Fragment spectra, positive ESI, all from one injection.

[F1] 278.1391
85.0286 14 C4H5O2+
95.0493 11 C6H7O+
99.0442 11 C5H7O2+
109.0650 15 C7H9O+
111.0444 11 C6H7O2+
126.0553 11 C6H8NO2+
137.0598 9 C8H9O2+
138.0555 17 C7H8NO2+
156.0657 20 C7H10NO3+
158.0817 35 C7H12NO3+
165.0548 9 C9H9O3+
168.0658 9 C8H10NO3+
169.0860 14 C9H13O3+
174.0761 10 C7H12NO4+
197.0811 12 C10H13O4+
216.1390 11 C14H18NO+
218.1178 14 C13H16NO2+
225.0762 14
232.0975 15 C13H14NO3+
232.1328 19 C14H18NO2+
242.1548 10
243.0867 11
246.1349 18
260.0930 16
260.1129 10
260.1312 43
261.1255 16
278.1401 999 C15H20NO4+ (precursor)
Interpretation: Composition C15H20NO4+; not identified further. Confidence 1.00. Retention time: 1.0 min.

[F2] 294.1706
82.0654 9 C5H8N+
83.0493 13 C5H7O+
85.0286 12 C4H5O2+
87.0442 9 C4H7O2+
95.0493 10 C6H7O+
96.0808 9 C6H10N+
97.0285 9 C5H5O2+
99.0442 22 C5H7O2+
101.0599 11 C5H9O2+
110.0603 12 C6H8NO+
111.0447 15 C6H7O2+
121.0287 24 C7H5O2+
128.0708 8 C6H10NO2+
139.0391 9 C7H7O3+
154.0867 9 C8H12NO2+
162.0763 10 C6H12NO4+
181.0500 12 C9H9O4+
234.1140 11
234.1501 10 C14H20NO2+
244.1179 16
248.1648 8 C15H22NO2+
250.1633 14
262.1288 45
276.1264 13
276.1614 18
277.1174 14
277.1465 9
294.1709 999 C16H24NO4+ (precursor)
Interpretation: Ion formula probably C16H24NO4+. Confidence 0.57. Retention time: 0.8 min.

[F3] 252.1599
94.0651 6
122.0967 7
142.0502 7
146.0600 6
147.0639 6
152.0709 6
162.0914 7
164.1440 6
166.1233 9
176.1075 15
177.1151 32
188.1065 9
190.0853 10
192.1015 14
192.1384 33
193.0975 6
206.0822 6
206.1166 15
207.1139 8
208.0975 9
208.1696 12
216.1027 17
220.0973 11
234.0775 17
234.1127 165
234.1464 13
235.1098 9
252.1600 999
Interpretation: Ion formula probably C14H22NO3+. Retention time: 0.8 min.

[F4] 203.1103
81.0701 74 C6H9+
95.0856 151 C7H11+
97.0650 100 C6H9O+
99.0442 999 C5H7O2+
123.0805 116 C8H11O+
141.0911 407 C8H13O2+
203.1100 315 C10H19O2S+ (precursor)
Interpretation: Ion formula probably C10H19O2S+. Confidence 0.82. Retention time: 0.8 min.

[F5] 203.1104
81.0702 117 C6H9+
83.0494 40
93.0703 42 C7H9+
95.0494 33
95.0857 193 C7H11+
97.0650 129 C6H9O+
99.0442 999 C5H7O2+
100.0244 35
111.0806 41 C7H11O+
113.0966 38
123.0806 120 C8H11O+
125.0962 40
141.0912 396 C8H13O2+
157.1016 49
161.0965 31
179.9808 38
197.9922 35
203.1102 396 C10H19O2S+ (precursor)
Interpretation: Ion formula probably C10H19O2S+. Confidence 0.82. Retention time: 0.9 min.

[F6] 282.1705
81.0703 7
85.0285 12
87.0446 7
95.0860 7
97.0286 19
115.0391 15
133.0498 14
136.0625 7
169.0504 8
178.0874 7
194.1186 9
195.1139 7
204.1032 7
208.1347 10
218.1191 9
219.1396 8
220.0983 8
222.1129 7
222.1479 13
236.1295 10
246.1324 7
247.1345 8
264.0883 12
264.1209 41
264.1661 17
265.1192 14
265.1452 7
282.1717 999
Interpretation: Composition C15H24NO4+; not identified further. Retention time: 0.8 min.

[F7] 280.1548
85.0287 8 C4H5O2+
97.0288 9 C5H5O2+
98.0602 10 C5H8NO+
101.0599 11 C5H9O2+
111.0443 12 C6H7O2+
126.0552 11 C6H8NO2+
138.1281 16 C9H16N+
150.0915 9 C9H12NO+
182.1173 14 C10H16NO2+
194.1180 12 C11H16NO2+
202.0868 9 C12H12NO2+
206.1185 9 C12H16NO2+
212.0920 10 C10H14NO4+
218.1184 10 C13H16NO2+
220.0982 10
220.1331 14 C13H18NO2+
230.1025 15
234.1121 14 C13H16NO3+
234.1492 14 C14H20NO2+
244.1185 15
248.0920 13
248.1133 41
262.1042 28
262.1262 15
262.1480 12
262.1814 15
263.1060 10
280.1556 999 C15H22NO4+ (precursor)
Interpretation: Ion formula probably C15H22NO4+. Confidence 0.64. Retention time: 0.8 min.

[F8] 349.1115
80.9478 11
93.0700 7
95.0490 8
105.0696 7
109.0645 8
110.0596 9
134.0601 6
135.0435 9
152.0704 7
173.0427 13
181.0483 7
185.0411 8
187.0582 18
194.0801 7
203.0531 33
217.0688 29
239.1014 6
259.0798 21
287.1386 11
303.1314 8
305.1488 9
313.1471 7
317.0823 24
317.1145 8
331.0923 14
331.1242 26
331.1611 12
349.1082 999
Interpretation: Precursor loses C5H8O4 to 217.0688, C6H10O4 to 203.0531, C6H10O5 to 187.0582. Low-mass fragments fit 152.0704 C8H10NO2+, 109.0645 C7H9O+, 105.0696 C8H9+, 95.0490 C6H7O+, 93.0700 C7H9+. Retention time: 0.8 min.

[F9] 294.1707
80.9482 7
85.0286 9 C4H5O2+
96.0809 9 C6H10N+
99.0442 10 C5H7O2+
101.0598 8 C5H9O2+
124.0758 6 C7H10NO+
150.0911 5 C9H12NO+
162.0917 5 C10H12NO+
194.1177 8 C11H16NO2+
206.1172 5 C12H16NO2+
208.1334 7 C12H18NO2+
220.1335 8 C13H18NO2+
230.1550 10 C15H20NO+
232.1324 5
234.1127 8 C13H16NO3+
234.1493 17 C14H20NO2+
248.1255 5
248.1655 11 C15H22NO2+
250.1610 7
258.1117 7
262.1067 5
262.1279 12
276.0887 6
276.1243 24
276.1606 22 C16H22NO3+
276.1969 5
277.1199 9
294.1709 999 C16H24NO4+ (precursor)
Interpretation: Composition C16H24NO4+; not identified further. Confidence 0.96. Retention time: 0.7 min.

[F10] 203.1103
81.0701 82 C6H9+
95.0856 145 C7H11+
97.0649 100 C6H9O+
99.0442 999 C5H7O2+
123.0805 122 C8H11O+
141.0911 402 C8H13O2+
203.1096 299 C10H19O2S+ (precursor)
Interpretation: Ion formula probably C10H19O2S+. Confidence 0.82. Retention time: 0.7 min.

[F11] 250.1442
84.0446 13 C4H6NO+
85.0285 10 C4H5O2+
89.0598 14
96.0445 10 C5H6NO+
97.0287 11 C5H5O2+
98.0600 13 C5H8NO+
111.0441 11 C6H7O2+
126.0552 35 C6H8NO2+
128.0708 9 C6H10NO2+
138.0552 49 C7H8NO2+
140.0704 13 C7H10NO2+
144.0660 11 C6H10NO3+
152.0569 16
168.0656 16 C8H10NO3+
176.1062 15
186.0763 12
188.1071 10 C12H14NO+
190.0854 15
190.1222 19 C12H16NO+
192.1025 10 C11H14NO2+
204.1017 32 C12H14NO2+
204.1370 14
206.1171 23 C12H16NO2+
214.1074 13
218.1025 16
232.0977 57
232.1334 37 C14H18NO2+
250.1444 999 C14H20NO3+ (precursor)
Interpretation: Composition C14H20NO3+; not identified further. Confidence 0.99. Retention time: 0.8 min.

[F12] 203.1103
81.0701 85 C6H9+
95.0857 146 C7H11+
97.0650 112 C6H9O+
99.0442 999 C5H7O2+
99.0806 61 C6H11O+
123.0806 122 C8H11O+
141.0912 431 C8H13O2+
203.1097 327 C10H19O2S+ (precursor)
Interpretation: Ion formula probably C10H19O2S+. Confidence 0.82. Retention time: 1.0 min.

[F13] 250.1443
89.0600 6
126.0552 6 C6H8NO2+
138.0552 7 C7H8NO2+
146.0963 6 C10H12N+
152.0569 10
160.1120 7 C11H14N+
162.0915 6 C10H12NO+
176.1070 18 C11H14NO+
188.1071 8 C12H14NO+
190.0854 7
190.1227 21 C12H16NO+
204.1019 15 C12H14NO2+
204.1387 12 C13H18NO+
206.1174 12 C12H16NO2+
214.1230 7 C14H16NO+
218.1188 8 C13H16NO2+
222.1122 6 C12H16NO3+
232.0971 42
232.1337 41 C14H18NO2+
232.1521 12
232.1710 7
250.1443 999 C14H20NO3+ (precursor)
Interpretation: Composition C14H20NO3+; not identified further. Confidence 0.95. Retention time: 0.7 min.

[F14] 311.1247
85.0286 31 C4H5O2+
87.0443 35 C4H7O2+
95.0493 29 C6H7O+
97.0285 34 C5H5O2+
99.0443 28 C5H7O2+
111.0443 32 C6H7O2+
119.0857 30 C9H11+
122.0713 26
124.0756 27 C7H10NO+
136.0760 29 C8H10NO+
204.1027 27 C12H14NO2+
220.0974 29 C12H14NO3+
231.1157 50
247.1078 88 C13H15N2O3+
248.0907 39
249.1242 54 C13H17N2O3+
251.1026 35 C12H15N2O4+
265.1187 104 C13H17N2O4+
266.1029 30 C13H16NO5+
267.1326 33
275.1029 131 C14H15N2O4+
276.0854 33
293.0782 34
293.1137 440 C14H17N2O5+
293.1513 85
294.0995 86
294.1469 38
311.1251 999 C14H19N2O6+ (precursor)
Interpretation: C14H19N2O6+; most likely C14H18N2O6 as [M+H]+. No structure assigned. Confidence 0.87. Retention time: 1.0 min.

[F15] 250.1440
84.0445 24 C4H6NO+
95.0493 12 C6H7O+
96.0447 12 C5H6NO+
97.0285 16 C5H5O2+
98.0601 36 C5H8NO+
99.0443 13 C5H7O2+
111.0442 28 C6H7O2+
114.0551 22 C5H8NO2+
126.0552 62 C6H8NO2+
128.0704 17 C6H10NO2+
130.0502 14 C5H8NO3+
138.0551 42 C7H8NO2+
140.0707 50 C7H10NO2+
141.0547 15 C7H9O3+
156.0658 33 C7H10NO3+
168.0656 14 C8H10NO3+
182.0812 27 C9H12NO3+
188.1065 19 C12H14NO+
190.0857 17 C11H12NO2+
190.1218 15
200.0917 37
204.1021 43 C12H14NO2+
206.1170 25 C12H16NO2+
218.1026 41
232.0974 89
232.1161 12
232.1348 41
250.1444 999 C14H20NO3+ (precursor)
Interpretation: Composition C14H20NO3+; not identified further. Confidence 0.99. Retention time: 1.0 min.

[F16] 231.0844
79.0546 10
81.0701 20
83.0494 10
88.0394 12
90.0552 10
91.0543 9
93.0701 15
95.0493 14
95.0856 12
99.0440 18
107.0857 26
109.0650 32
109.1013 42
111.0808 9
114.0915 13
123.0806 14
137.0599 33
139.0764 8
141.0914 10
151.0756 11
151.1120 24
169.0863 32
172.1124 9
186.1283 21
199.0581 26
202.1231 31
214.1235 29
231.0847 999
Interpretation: Precursor loses CH4O to 199.0581. Low-mass fragments fit 123.0806 C8H11O+, 107.0857 C8H11+, 99.0440 C5H7O2+, 95.0856 C7H11+, 95.0493 C6H7O+, 93.0701 C7H9+, 91.0543 C7H7+, 90.0552 C3H8NO2+, 88.0394 C3H6NO2+, 81.0701 C6H9+, 79.0546 C6H7+. Possible markers: 91.0543 (benzyl or tropylium). Retention time: 0.7 min.

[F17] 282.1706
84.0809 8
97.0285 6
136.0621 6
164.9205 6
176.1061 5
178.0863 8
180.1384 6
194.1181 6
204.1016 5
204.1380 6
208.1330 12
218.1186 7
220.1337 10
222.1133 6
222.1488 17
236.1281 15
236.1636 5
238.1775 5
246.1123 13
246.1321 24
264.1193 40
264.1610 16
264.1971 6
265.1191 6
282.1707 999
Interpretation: Ion formula probably C15H24NO4+. Retention time: 0.7 min.

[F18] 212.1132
85.0286 999 C4H5O2+
89.0599 200 C4H9O2+
97.0286 114 C5H5O2+
99.0442 95 C5H7O2+
124.0759 63
126.0916 64
127.0392 604 C6H7O3+
127.0867 101
133.0862 89 C6H13O3+
138.0547 46
138.0662 82
145.0498 549 C6H9O4+
148.0754 42
152.0703 111
156.0771 181
163.0610 66 C6H11O5+
166.0860 126
166.1224 57
169.1090 66
176.0702 43
180.0864 79 C6H14NO5+
194.0446 100
194.0659 160
194.0814 216
194.1162 111
194.1533 67
195.0770 58
195.1226 134
Interpretation: [M+NH4]+ of C7H14O6; a weak lead is Methyl beta-galactoside, COC1OC(CO)C(O)C(O)C1O or something close to it. Class: Organooxygen compounds. Confidence 0.64. Retention time: 1.0 min.
Ranked candidates for C7H14O6 [M+NH4]+: Methyl beta-galactoside, COC1OC(CO)C(O)C(O)C1O (0.64); Methyl alpha-glucofuranoside, COC1OC(C(O)CO)C(O)C1O (0.05); methyl alpha-fructofuranoside, COC1(CO)OC(CO)C(O)C1O (0.04); 2-(hydroxymethyl)-5-methoxyoxane-3,4,5-triol, COC1(O)COC(CO)C(O)C1O (0.03); other (0.24)

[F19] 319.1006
81.0701 10 C6H9+
83.0493 14 C5H7O+
85.0286 10 C4H5O2+
95.0493 11 C6H7O+
97.0283 10 C5H5O2+
99.0441 10 C5H7O2+
101.0597 10 C5H9O2+
105.0699 10 C8H9+
109.0649 13 C7H9O+
110.0600 11
111.0441 16 C6H7O2+
112.0757 11
125.0598 17 C7H9O2+
126.0550 10
135.0806 12 C9H11O+
138.0553 11
153.0548 9 C8H9O3+
157.1008 13
173.0938 9
187.0583 88 C6H12NaO5+
199.1106 10
273.1484 11
287.0737 24 C10H16NaO8+
287.1240 11
301.0879 10
301.1173 11
301.1460 20
319.0997 999 C11H20NaO9+ (precursor)
Interpretation: Ion formula probably C11H20NaO9+. This scan alone may not settle the call. Confidence 0.79. Retention time: 0.9 min.

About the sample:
Source given for the study: environmental samples
Acquired on: Q Exactive
Study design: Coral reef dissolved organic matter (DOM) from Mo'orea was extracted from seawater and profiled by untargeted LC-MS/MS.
Material: seawater DOM (PPL extract)
Setting: coral reef, Mo'orea
Method: Q Exactive LC-MS/MS, PPL extract
Dataset: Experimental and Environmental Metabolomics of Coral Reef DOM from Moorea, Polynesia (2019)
